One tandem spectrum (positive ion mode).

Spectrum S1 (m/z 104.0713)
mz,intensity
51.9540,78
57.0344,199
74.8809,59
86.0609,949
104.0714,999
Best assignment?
Tentative composition C4H10NO2+. Estimated probability 0.80. Retention time: 1573 s. Energy setting: 35.
Annotated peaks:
- 104.0714 C4H10NO2+ precursor
- 86.0609 C4H8NO+ loss of H2O
- 57.0344 C3H5O+ loss of CH5NO

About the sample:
Organism or sample type: Mus musculus
Mass spectrometer: Thermo Q Exactive Orbitrap
Treatment: 13C-glucose infusion of dam for 3 hours
Material: fetal heart
Time: embryonic day 10
Genotype: Akita diabetic dam
Health: diabetic pregnancy (hyperglycemic)
Sample: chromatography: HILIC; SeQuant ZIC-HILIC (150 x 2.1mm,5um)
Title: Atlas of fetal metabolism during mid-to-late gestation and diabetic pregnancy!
